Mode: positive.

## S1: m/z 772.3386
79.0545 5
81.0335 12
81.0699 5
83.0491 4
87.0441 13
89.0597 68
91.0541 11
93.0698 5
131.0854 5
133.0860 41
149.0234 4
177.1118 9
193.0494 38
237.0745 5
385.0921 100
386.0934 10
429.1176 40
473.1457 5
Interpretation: Tentative composition C36H54NO17+. tR 4.7 min.
Chance of each structure for C36H50O17 [M+NH4]+: O=C(OCCOCCOCCOCCO)c1ccc(C(=O)OCCOCCOC(=O)c2ccc(C(=O)OCCOCCOCCOCCO)cc2)cc1 (in silico): 10%; other: 90%
Annotated peaks: 79.0545 C6H7+; 81.0335 C5H5O+; 81.0699 C6H9+; 83.0491 C5H7O+; 87.0441 C4H7O2+; 89.0597 C4H9O2+; 91.0541 C7H7+; 93.0698 C7H9+; 131.0854 C10H11+; 149.0234 C8H5O3+; 177.1118 C8H17O4+; 193.0494 C10H9O4+; 385.0921 C20H17O8+

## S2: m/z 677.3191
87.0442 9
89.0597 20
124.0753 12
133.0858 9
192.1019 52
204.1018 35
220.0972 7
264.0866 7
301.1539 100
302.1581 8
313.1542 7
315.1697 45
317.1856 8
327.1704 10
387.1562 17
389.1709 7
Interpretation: Small ions: 124.0753 C7H10NO+, 89.0597 C4H9O2+, 87.0442 C4H7O2+. tR 4.8 min.

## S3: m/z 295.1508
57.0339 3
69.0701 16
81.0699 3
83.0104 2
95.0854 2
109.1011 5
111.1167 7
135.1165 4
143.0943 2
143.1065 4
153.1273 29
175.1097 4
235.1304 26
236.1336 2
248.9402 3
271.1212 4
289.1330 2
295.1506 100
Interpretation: C14H24NaO5+; most likely C14H24O5 as [M+Na]+. No structure assigned. tR 4.8 min.
Annotated peaks: 57.0339 C3H5O+; 69.0701 C5H9+; 81.0699 C6H9+; 83.0104 C2H4NaO2+; 95.0854 C7H11+; 109.1011 C8H13+; 111.1167 C8H15+; 135.1165 C10H15+; 143.1065 C8H15O2+; 153.1273 C10H17O+; 175.1097 C10H16NaO+; 235.1304 C12H20NaO3+ loss of C2H4O2; 295.1506 C14H24NaO5+ (precursor)

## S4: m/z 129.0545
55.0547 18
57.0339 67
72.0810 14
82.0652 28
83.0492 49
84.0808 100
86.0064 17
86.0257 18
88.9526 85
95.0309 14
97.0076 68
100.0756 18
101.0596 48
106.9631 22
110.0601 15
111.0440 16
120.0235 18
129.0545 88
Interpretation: Losses from the precursor: H2O to 111.0440, CO to 101.0596, CH2O2 to 83.0492, C2H2O3 to 55.0547. Small ions: 111.0440 C6H7O2+, 101.0596 C5H9O2+, 83.0492 C5H7O+, 57.0339 C3H5O+, 55.0547 C4H7+. tR 4.8 min.

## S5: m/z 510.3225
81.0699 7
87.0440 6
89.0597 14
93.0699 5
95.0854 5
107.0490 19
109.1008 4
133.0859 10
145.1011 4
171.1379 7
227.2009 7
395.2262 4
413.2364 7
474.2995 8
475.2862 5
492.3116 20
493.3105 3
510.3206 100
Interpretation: Losses from the precursor: H2O to 492.3116, H2O + NH3 to 475.2862. Small ions: 171.1379 C10H19O2+, 145.1011 C11H13+, 109.1008 C8H13+, 107.0490 C7H7O+, 95.0854 C7H11+, 93.0699 C7H9+, 89.0597 C4H9O2+, 87.0440 C4H7O2+, 81.0699 C6H9+. tR 4.8 min.

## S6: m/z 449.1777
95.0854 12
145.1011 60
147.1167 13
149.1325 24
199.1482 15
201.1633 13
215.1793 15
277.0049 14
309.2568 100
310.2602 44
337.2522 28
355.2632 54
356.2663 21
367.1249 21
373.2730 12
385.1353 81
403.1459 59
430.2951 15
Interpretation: Small ions: 149.1325 C11H17+, 147.1167 C11H15+, 145.1011 C11H13+, 95.0854 C7H11+. tR 4.8 min.

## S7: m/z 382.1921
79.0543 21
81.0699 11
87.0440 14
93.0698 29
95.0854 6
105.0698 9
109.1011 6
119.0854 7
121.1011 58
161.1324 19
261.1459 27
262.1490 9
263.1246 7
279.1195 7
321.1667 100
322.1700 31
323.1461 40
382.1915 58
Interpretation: C18H30NaO7+; most likely C18H30O7 as [M+Na]+. No structure assigned. The selected precursor is its M+1 isotope peak. tR 4.8 min.

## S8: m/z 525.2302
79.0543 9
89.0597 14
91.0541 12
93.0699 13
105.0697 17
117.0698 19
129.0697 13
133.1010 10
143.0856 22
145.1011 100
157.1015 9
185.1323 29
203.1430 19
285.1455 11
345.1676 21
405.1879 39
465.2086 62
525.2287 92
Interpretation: C24H38NaO11+; most likely C24H38O11 as [M+Na]+. No structure assigned. tR 4.8 min.
Annotated peaks: 79.0543 C6H7+; 89.0597 C4H9O2+; 91.0541 C7H7+; 93.0699 C7H9+; 105.0697 C8H9+; 117.0698 C9H9+; 129.0697 C10H9+; 143.0856 C11H11+; 145.1011 C11H13+; 157.1015 C12H13+; 185.1323 C14H17+; 203.1430 C14H19O+; 285.1455 C16H22NaO3+; 345.1676 C18H26NaO5+; 405.1879 C20H30NaO7+; 465.2086 C22H34NaO9+ loss of C2H4O2; 525.2287 C24H38NaO11+ (precursor)

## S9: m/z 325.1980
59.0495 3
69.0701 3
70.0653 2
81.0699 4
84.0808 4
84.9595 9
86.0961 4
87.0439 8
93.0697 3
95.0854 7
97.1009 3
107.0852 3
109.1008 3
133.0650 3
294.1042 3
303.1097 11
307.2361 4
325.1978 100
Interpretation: Small ions: 109.1008 C8H13+, 107.0852 C8H11+, 97.1009 C7H13+, 95.0854 C7H11+, 93.0697 C7H9+, 87.0439 C4H7O2+, 86.0961 C5H12N+, 84.0808 C5H10N+, 81.0699 C6H9+, 70.0653 C4H8N+, 69.0701 C5H9+, 59.0495 C3H7O+. tR 4.8 min.

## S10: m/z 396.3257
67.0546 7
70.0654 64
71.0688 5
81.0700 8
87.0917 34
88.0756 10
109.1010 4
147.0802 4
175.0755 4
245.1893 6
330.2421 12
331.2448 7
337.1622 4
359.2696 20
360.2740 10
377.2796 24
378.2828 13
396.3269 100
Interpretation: Tentative composition C27H42NO+. tR 4.8 min.

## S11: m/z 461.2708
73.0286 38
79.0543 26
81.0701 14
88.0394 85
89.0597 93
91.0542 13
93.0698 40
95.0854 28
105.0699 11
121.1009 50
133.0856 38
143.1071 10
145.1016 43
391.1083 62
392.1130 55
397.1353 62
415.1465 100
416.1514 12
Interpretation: Small ions: 145.1016 C11H13+, 143.1071 C8H15O2+, 121.1009 C9H13+, 105.0699 C8H9+, 95.0854 C7H11+, 93.0698 C7H9+, 91.0542 C7H7+, 89.0597 C4H9O2+, 88.0394 C3H6NO2+, 81.0701 C6H9+, 79.0543 C6H7+, 73.0286 C3H5O2+. tR 4.8 min.

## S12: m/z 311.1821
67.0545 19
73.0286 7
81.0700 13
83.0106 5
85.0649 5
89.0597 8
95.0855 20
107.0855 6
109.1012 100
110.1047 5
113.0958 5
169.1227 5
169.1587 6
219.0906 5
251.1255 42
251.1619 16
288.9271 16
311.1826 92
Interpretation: C15H28NaO5+; most likely C15H28O5 as [M+Na]+. No structure assigned. This scan alone may not settle the call. tR 4.8 min.
Annotated peaks: 67.0545 C5H7+; 73.0286 C3H5O2+; 81.0700 C6H9+; 83.0106 C2H4NaO2+; 85.0649 C5H9O+; 89.0597 C4H9O2+; 95.0855 C7H11+; 107.0855 C8H11+; 109.1012 C8H13+; 113.0958 C7H13O+; 169.1227 C10H17O2+; 169.1587 C11H21O+; 251.1255 C12H20NaO4+ loss of C3H8O; 251.1619 C13H24NaO3+ loss of C2H4O2; 311.1826 C15H28NaO5+ (precursor)

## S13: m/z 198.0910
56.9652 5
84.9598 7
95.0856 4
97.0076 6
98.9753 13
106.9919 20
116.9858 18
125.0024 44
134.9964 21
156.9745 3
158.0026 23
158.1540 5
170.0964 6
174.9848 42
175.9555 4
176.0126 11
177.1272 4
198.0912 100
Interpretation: Probably not a sample metabolite as such: calcium adduct ion, CaC7H16N3O+. tR 4.8 min.

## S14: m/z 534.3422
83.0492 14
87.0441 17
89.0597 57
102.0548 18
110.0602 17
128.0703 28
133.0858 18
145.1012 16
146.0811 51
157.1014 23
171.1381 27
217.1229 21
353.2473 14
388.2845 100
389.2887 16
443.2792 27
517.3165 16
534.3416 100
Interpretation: Ion formula C30H48NO7+; adduct and structure open. This scan alone may not settle the call. tR 4.8 min.
Annotated peaks: 83.0492 C5H7O+; 87.0441 C4H7O2+; 102.0548 C4H8NO2+; 110.0602 C6H8NO+; 128.0703 C6H10NO2+; 145.1012 C11H13+; 146.0811 C6H12NO3+; 157.1014 C12H13+; 171.1381 C10H19O2+; 217.1229 C14H17O2+; 353.2473 C24H33O2+; 388.2845 C24H38NO3+; 443.2792 C27H39O5+ loss of C3H9NO2; 517.3165 C30H45O7+ loss of NH3; 534.3416 C30H48NO7+ (precursor)

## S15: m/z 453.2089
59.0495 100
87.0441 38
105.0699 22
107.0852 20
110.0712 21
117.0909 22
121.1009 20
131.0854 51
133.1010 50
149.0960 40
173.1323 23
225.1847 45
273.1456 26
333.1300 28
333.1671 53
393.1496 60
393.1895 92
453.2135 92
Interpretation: Losses from the precursor: C6H12O6 to 273.1456. Small ions: 173.1323 C13H17+, 149.0960 C10H13O+, 131.0854 C10H11+, 121.1009 C9H13+, 117.0909 C6H13O2+, 110.0712 C5H8N3+, 107.0852 C8H11+, 105.0699 C8H9+, 87.0441 C4H7O2+, 59.0495 C3H7O+. tR 4.8 min.

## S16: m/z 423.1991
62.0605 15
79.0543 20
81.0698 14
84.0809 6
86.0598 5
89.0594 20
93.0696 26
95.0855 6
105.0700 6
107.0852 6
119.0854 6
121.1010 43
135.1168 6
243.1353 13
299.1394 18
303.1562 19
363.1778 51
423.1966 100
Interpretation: Losses from the precursor: C2H4O2 to 363.1778, C6H12O6 to 243.1353. Small ions: 135.1168 C10H15+, 121.1010 C9H13+, 119.0854 C9H11+, 107.0852 C8H11+, 105.0700 C8H9+, 95.0855 C7H11+, 93.0696 C7H9+, 89.0594 C4H9O2+, 86.0598 C4H8NO+, 84.0809 C5H10N+, 81.0698 C6H9+, 79.0543 C6H7+, 62.0605 C2H8NO+. tR 4.8 min.

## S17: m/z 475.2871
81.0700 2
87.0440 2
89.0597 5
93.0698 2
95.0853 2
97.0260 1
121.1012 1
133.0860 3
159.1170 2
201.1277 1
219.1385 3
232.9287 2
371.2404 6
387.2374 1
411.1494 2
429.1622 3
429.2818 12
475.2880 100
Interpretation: Tentative composition C28H43O4S+. This scan alone may not settle the call. tR 4.8 min.
Annotated peaks: 81.0700 C6H9+; 87.0440 C4H7O2+; 93.0698 C7H9+; 95.0853 C7H11+; 121.1012 C9H13+; 159.1170 C12H15+; 201.1277 C14H17O+; 219.1385 C14H19O2+; 371.2404 C24H35OS+; 429.2818 C27H41O2S+ loss of CH2O2; 475.2880 C28H43O4S+ (precursor)

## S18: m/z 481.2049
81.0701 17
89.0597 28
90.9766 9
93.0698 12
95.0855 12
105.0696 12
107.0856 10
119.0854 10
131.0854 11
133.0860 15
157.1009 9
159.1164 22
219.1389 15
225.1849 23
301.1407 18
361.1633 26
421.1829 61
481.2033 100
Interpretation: C22H34NaO10+; most likely C22H34O10 as [M+Na]+. No structure assigned. tR 4.8 min.
Annotated peaks: 81.0701 C6H9+; 89.0597 C4H9O2+; 93.0698 C7H9+; 95.0855 C7H11+; 105.0696 C8H9+; 107.0856 C8H11+; 119.0854 C9H11+; 131.0854 C10H11+; 157.1009 C12H13+; 159.1164 C12H15+; 225.1849 C14H25O2+; 301.1407 C16H22NaO4+; 361.1633 C20H25O6+; 421.1829 C20H30NaO8+ loss of C2H4O2; 481.2033 C22H34NaO10+ (precursor)

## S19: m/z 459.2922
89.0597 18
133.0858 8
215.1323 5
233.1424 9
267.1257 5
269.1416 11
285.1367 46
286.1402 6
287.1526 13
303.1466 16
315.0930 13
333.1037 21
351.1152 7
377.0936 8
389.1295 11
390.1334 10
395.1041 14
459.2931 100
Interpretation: Small ions: 89.0597 C4H9O2+. tR 4.8 min.

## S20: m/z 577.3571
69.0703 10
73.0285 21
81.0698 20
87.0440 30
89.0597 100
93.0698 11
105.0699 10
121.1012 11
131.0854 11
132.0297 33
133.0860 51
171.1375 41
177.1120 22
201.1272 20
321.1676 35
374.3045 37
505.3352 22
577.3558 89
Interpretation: Ranked ion formulas (unconfirmed): C28H50N4NaO7+ 0.18. Small ions: 171.1375 C10H19O2+, 131.0854 C10H11+, 121.1012 C9H13+, 105.0699 C8H9+, 93.0698 C7H9+, 89.0597 C4H9O2+, 87.0440 C4H7O2+, 81.0698 C6H9+, 73.0285 C3H5O2+, 69.0703 C5H9+. tR 4.8 min.

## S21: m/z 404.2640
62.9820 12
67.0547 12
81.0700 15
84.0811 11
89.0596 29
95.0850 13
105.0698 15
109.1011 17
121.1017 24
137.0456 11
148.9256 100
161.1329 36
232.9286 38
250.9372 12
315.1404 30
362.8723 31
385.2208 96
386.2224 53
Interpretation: Tentative composition C20H38NO7+. This scan alone may not settle the call. tR 4.9 min.

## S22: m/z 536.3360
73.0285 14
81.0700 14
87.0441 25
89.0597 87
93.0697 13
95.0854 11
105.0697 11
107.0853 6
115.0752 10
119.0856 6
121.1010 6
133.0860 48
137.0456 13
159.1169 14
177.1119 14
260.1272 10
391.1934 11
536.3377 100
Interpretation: Tentative composition C33H46NO5+. This ion alone may not settle the call. tR 4.9 min.
Annotated peaks: 73.0285 C3H5O2+; 81.0700 C6H9+; 87.0441 C4H7O2+; 93.0697 C7H9+; 95.0854 C7H11+; 105.0697 C8H9+; 107.0853 C8H11+; 115.0752 C6H11O2+; 119.0856 C9H11+; 121.1010 C9H13+; 159.1169 C12H15+; 260.1272 C15H18NO3+; 536.3377 C33H46NO5+ (precursor)

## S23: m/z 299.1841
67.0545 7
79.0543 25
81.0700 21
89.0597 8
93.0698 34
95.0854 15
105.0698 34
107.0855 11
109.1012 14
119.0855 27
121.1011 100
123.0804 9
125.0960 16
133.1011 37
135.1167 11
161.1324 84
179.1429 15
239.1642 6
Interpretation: C16H27O5+; most likely C16H26O5 as [M+H]+. No structure assigned. tR 4.9 min.
Annotated peaks: 67.0545 C5H7+; 79.0543 C6H7+; 81.0700 C6H9+; 89.0597 C4H9O2+; 93.0698 C7H9+; 95.0854 C7H11+; 105.0698 C8H9+; 107.0855 C8H11+; 109.1012 C8H13+; 119.0855 C9H11+; 121.1011 C9H13+; 123.0804 C8H11O+; 125.0960 C8H13O+; 135.1167 C10H15+; 161.1324 C12H17+; 179.1429 C12H19O+; 239.1642 C14H23O3+ loss of C2H4O2

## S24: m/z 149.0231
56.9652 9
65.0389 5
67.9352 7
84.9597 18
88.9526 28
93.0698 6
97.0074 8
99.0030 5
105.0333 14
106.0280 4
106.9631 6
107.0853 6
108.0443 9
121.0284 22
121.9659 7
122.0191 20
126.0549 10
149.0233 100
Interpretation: Ion formula C8H5O3+; adduct and structure open. This scan alone may not settle the call. tR 4.9 min.

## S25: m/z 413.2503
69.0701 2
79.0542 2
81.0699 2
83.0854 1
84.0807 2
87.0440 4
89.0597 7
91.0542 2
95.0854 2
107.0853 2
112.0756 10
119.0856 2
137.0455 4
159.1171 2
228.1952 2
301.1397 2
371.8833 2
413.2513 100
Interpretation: Small ions: 159.1171 C12H15+, 137.0455 C5H5N4O+, 119.0856 C9H11+, 112.0756 C6H10NO+, 107.0853 C8H11+, 95.0854 C7H11+, 91.0542 C7H7+, 89.0597 C4H9O2+, 87.0440 C4H7O2+, 84.0807 C5H10N+, 83.0854 C6H11+, 81.0699 C6H9+, 79.0542 C6H7+, 69.0701 C5H9+. tR 4.9 min.

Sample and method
Source: Homo sapiens
Instrument: Q Exactive
Study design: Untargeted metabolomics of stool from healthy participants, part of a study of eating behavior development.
Extract: ethanol-water (9:1)
Method: C18 RP-UHPLC, Q Exactive, positive mode
Clinical group: healthy
Material: stool
Data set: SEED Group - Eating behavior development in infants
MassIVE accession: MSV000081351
